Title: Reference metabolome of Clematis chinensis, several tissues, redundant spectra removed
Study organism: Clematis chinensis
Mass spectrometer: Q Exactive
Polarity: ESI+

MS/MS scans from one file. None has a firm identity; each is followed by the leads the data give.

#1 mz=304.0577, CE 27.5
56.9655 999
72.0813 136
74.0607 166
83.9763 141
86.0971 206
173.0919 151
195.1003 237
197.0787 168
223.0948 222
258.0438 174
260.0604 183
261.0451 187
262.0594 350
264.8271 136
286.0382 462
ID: Small ions: 173.0919 C7H13N2O3+, 86.0971 C5H12N+, 74.0607 C3H8NO+, 72.0813 C4H10N+. Commonly read as 86.0971 (leucine or isoleucine immonium), though other structures fit. Formula: undetermined. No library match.

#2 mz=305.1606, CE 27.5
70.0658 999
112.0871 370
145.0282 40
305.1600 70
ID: Ion formula probably C15H21N4O3+.
Ranked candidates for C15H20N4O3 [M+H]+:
  COc1cc(C=CC(=O)NC2CCCN2C(=N)N)ccc1O (in silico) (0.13)
  other (0.87)

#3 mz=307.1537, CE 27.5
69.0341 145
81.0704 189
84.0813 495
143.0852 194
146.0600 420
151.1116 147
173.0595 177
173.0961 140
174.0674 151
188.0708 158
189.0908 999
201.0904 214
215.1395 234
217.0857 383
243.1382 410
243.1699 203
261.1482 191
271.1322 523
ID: Precursor loses 2 H2O to 271.1322, CH2O2 to 261.1482, CH2O2 + H2O to 243.1382. Small ions: 143.0852 C11H11+, 84.0813 C5H10N+, 81.0704 C6H9+, 69.0341 C4H5O+. Commonly read as 84.0813 (lysine or pipecolate immonium), though other structures fit. Formula: undetermined. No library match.

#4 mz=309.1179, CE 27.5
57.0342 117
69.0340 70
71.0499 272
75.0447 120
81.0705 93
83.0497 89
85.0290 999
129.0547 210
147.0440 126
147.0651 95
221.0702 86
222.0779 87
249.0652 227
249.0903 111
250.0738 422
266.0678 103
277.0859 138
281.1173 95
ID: Precursor loses C6H12O6 to 129.0547. Ion formula probably C12H21O9+.

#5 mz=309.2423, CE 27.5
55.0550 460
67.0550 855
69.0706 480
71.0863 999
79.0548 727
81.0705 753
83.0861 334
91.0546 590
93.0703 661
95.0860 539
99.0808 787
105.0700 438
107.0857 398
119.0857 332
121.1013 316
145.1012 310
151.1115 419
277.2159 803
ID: Precursor loses CH4O to 277.2159. Tentatively the lipid FA 18:3;O methyl ester (C19H32O3, [M+H]+).

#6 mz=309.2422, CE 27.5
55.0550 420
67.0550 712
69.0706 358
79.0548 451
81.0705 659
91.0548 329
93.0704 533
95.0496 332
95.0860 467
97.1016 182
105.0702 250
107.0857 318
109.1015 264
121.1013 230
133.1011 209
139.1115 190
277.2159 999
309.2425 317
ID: Precursor loses CH4O to 277.2159. Tentatively the lipid FA 18:3;O methyl ester (C19H32O3, [M+H]+).

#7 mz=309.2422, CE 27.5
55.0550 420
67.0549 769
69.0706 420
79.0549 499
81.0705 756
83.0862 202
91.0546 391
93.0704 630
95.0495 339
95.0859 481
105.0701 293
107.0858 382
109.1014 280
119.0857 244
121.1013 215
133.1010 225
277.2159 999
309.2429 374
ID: Precursor loses CH4O to 277.2159. Tentatively the lipid FA 18:3;O methyl ester (C19H32O3, [M+H]+).

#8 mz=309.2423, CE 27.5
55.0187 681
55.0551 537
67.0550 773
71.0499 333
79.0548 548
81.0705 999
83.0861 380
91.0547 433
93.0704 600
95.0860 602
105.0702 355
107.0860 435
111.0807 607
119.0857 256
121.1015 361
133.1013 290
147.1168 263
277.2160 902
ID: Precursor loses CH4O to 277.2160. Tentatively the lipid FA 18:3;O methyl ester (C19H32O3, [M+H]+).

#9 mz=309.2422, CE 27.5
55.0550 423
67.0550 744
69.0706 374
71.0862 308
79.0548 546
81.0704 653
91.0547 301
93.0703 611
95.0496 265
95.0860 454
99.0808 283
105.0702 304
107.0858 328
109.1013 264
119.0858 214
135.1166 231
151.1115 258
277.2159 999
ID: Precursor loses CH4O to 277.2159. Tentatively the lipid FA 18:3;O methyl ester (C19H32O3, [M+H]+).

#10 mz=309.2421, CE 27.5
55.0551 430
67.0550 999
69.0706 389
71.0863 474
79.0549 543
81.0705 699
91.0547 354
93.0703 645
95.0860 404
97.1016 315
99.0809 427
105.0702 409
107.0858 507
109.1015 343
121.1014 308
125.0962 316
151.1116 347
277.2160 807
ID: Precursor loses CH4O to 277.2160. Tentatively the lipid FA 18:3;O methyl ester (C19H32O3, [M+H]+).

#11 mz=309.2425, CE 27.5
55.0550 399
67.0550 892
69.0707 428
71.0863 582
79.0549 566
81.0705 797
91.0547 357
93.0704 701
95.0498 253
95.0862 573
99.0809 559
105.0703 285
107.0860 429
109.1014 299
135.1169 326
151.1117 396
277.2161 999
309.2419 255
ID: Precursor loses CH4O to 277.2161. Tentatively the lipid FA 18:3;O methyl ester (C19H32O3, [M+H]+).

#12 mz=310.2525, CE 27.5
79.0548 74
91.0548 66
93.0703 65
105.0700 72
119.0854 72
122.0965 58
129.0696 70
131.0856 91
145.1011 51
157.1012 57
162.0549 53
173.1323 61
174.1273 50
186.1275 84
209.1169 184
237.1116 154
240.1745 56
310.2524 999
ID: Small ions: 173.1323 C13H17+, 131.0856 C10H11+, 129.0696 C10H9+, 119.0854 C9H11+, 105.0700 C8H9+, 93.0703 C7H9+, 91.0548 C7H7+, 79.0548 C6H7+. Commonly read as 91.0548 (benzyl or tropylium), though other structures fit. Formula: undetermined. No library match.

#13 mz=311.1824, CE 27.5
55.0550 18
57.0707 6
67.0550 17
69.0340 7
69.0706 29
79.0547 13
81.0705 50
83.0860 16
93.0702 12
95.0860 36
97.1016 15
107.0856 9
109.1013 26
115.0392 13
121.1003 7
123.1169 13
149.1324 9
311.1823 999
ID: Small ions: 109.1013 C8H13+, 97.1016 C7H13+, 95.0860 C7H11+, 83.0860 C6H11+, 81.0705 C6H9+, 69.0706 C5H9+, 67.0550 C5H7+, 55.0550 C4H7+. Candidate ion formulas, none certain: C21H27S+ (score 0.12, explains 85%). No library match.

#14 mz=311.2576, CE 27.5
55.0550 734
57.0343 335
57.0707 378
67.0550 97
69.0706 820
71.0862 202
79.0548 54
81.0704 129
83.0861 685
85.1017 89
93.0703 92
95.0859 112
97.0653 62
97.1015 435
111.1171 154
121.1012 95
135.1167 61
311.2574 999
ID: Tentatively the lipid MG 16:1 (C19H36O4, [M+H-H2O]+).

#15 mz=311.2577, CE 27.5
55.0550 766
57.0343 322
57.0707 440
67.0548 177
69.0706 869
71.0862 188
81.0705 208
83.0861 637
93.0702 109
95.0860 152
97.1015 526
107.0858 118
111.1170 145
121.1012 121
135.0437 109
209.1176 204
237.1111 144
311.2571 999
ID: Tentatively the lipid MG 16:1 (C19H36O4, [M+H-H2O]+).

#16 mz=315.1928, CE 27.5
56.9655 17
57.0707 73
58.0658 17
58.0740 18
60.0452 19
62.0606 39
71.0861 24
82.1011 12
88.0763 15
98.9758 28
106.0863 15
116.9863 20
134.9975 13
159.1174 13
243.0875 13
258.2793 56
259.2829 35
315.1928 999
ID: Small ions: 159.1174 C12H15+, 106.0863 C4H12NO2+, 88.0763 C4H10NO+, 71.0861 C5H11+, 62.0606 C2H8NO+, 60.0452 C2H6NO+, 58.0658 C3H8N+. Formula: undetermined. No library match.

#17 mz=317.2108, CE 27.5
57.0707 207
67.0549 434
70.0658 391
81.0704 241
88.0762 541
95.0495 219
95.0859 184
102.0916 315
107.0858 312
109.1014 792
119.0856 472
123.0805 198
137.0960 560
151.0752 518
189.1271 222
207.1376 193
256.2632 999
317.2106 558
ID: Small ions: 119.0856 C9H11+, 109.1014 C8H13+, 107.0858 C8H11+, 102.0916 C5H12NO+, 88.0762 C4H10NO+, 81.0704 C6H9+, 70.0658 C4H8N+, 67.0549 C5H7+. Commonly read as 70.0658 (proline immonium), though other structures fit. Formula: undetermined. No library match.

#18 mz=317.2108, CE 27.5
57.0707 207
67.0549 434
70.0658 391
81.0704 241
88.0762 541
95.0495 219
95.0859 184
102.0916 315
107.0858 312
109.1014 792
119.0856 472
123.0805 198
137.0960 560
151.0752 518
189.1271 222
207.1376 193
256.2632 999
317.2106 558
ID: Small ions: 119.0856 C9H11+, 109.1014 C8H13+, 107.0858 C8H11+, 102.0916 C5H12NO+, 88.0762 C4H10NO+, 81.0704 C6H9+, 70.0658 C4H8N+, 67.0549 C5H7+. Commonly read as 70.0658 (proline immonium), though other structures fit. Formula: undetermined. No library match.

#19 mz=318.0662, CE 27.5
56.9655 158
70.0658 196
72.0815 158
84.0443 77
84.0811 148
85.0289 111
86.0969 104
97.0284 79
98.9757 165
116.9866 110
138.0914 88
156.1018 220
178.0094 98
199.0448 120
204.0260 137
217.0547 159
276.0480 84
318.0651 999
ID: Small ions: 138.0914 C8H12NO+, 97.0284 C5H5O2+, 86.0969 C5H12N+, 85.0289 C4H5O2+, 84.0811 C5H10N+, 84.0443 C4H6NO+, 72.0815 C4H10N+, 70.0658 C4H8N+. Commonly read as 86.0969 (leucine or isoleucine immonium), 84.0811 (lysine or pipecolate immonium), 84.0443 (glutamate or glutamine fragment), though other structures fit. Formula: undetermined. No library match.

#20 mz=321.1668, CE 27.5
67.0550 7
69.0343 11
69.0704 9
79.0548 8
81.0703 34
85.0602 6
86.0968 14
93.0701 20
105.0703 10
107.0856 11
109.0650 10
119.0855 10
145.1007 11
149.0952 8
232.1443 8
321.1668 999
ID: Small ions: 145.1007 C11H13+, 109.0650 C7H9O+, 107.0856 C8H11+, 105.0703 C8H9+, 93.0701 C7H9+, 86.0968 C5H12N+, 81.0703 C6H9+, 69.0343 C4H5O+. Commonly read as 86.0968 (leucine or isoleucine immonium), though other structures fit. Formula: undetermined. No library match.

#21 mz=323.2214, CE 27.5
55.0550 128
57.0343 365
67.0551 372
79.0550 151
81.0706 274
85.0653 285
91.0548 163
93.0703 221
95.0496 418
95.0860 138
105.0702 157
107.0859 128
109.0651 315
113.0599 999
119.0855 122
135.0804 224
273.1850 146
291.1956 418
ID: Precursor loses CH4O to 291.1956. Tentatively the lipid FA 18:4;O2 methyl ester (C19H30O4, [M+H]+).

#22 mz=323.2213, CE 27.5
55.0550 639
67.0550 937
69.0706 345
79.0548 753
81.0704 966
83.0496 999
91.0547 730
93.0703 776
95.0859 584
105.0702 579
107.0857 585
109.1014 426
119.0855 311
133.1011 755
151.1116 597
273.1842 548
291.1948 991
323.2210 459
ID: Precursor loses CH4O to 291.1948. Tentatively the lipid FA 18:4;O2 methyl ester (C19H30O4, [M+H]+).

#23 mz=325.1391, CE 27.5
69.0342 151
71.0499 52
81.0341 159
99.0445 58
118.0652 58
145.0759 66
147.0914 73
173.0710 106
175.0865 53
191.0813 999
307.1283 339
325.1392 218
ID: Precursor loses H2O to 307.1283. [M+H]+ of C15H20N2O6, probably Quinoxalinedione + 2Methyl +, Cc1cc2[nH]c(=O)c(=O)n(CC(O)C(O)C(O)CO)c2cc1C. Likely class: Diazanaphthalenes.
Ranked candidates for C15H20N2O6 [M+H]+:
  Quinoxalinedione + 2Methyl +, Cc1cc2[nH]c(=O)c(=O)n(CC(O)C(O)C(O)CO)c2cc1C (0.83)
  other (0.17)

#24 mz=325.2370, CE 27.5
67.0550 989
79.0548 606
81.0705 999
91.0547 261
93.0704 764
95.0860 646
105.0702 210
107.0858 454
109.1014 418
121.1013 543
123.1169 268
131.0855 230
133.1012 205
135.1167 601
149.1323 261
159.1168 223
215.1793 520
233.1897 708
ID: Likely the lipid MG 16:3 (C19H32O4, [M+H]+).

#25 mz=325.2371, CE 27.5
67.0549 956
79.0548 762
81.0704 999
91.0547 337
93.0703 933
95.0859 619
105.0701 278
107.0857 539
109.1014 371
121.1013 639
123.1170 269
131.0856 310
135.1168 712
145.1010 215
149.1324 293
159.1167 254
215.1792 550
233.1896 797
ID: Likely the lipid MG 16:3 (C19H32O4, [M+H]+).
